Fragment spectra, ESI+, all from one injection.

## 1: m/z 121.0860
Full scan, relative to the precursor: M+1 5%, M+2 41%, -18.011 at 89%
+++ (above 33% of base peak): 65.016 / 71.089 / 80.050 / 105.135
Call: Likely formula C5H12O3 ([M+H]+, ion C5H13O3+). Much of the strong signal is not assigned to this ion. tR 5.5 min. Energy setting: 35.

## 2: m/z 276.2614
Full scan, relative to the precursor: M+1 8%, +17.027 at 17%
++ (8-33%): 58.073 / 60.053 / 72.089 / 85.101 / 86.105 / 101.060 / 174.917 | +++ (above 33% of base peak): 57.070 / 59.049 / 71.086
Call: Likely formula C16H34O3 ([M+H]+, ion C16H35O3+). The selected precursor is its M+1 isotope peak. (p = 0.92). tR 5.4 min. Energy setting: 35.

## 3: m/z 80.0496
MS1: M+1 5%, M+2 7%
+ (below 8%): 50.357 / 52.811 / 62.092 / 75.312 | ++ (8-33%): 53.039 [C4H5+ (HCN lost)] | +++ (above 33% of base peak): 80.050 [precursor]
Call: Ion formula C5H6N+; adduct and structure open. (p = 1.00). tR 5.4 min. Energy setting: 35.

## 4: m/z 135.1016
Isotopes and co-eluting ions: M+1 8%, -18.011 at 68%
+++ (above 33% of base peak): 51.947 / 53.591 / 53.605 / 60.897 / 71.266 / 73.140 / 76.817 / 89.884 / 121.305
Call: Best ion formula, uncertain: C6H15O3+. Much of the strong signal is not assigned to this ion. tR 5.5 min. Energy setting: 35.

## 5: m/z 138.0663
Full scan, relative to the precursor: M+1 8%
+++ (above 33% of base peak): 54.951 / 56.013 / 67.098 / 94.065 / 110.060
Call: Ion formula C6H8N3O+; adduct and structure open. tR 5.5 min. Energy setting: 35.

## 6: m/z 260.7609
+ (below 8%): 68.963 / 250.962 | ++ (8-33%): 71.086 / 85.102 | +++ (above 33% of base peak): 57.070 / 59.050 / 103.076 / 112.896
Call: Not annotated. The spectrum may be mixed. tR 5.4 min. Energy setting: 35.

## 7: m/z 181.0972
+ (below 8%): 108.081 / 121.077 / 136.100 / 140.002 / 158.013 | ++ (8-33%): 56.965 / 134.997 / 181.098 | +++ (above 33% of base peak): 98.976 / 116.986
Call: Ion formula C9H13N2O2+; adduct and structure open. Another ion of the same compound would help confirm this. Much of the strong signal is not assigned to this ion. The spectrum may be mixed. tR 5.4 min. Energy setting: 35.

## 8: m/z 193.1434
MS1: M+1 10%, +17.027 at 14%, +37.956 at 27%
+ (below 8%): 52.825 / 65.433 / 73.511 / 75.455 / 79.636 / 124.837 / 153.135 / 176.495 | +++ (above 33% of base peak): 59.050 [C3H7O+]
Call: Ion formula C9H21O4+; adduct and structure open. (p = 0.96). tR 5.5 min. Energy setting: 35.

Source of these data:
Sample origin: Vibrio cholerae
Acquired on: Thermo Fusion Orbitrap
Strain: N16961 background
Material: bacterial cells
Method: hilic pos
Run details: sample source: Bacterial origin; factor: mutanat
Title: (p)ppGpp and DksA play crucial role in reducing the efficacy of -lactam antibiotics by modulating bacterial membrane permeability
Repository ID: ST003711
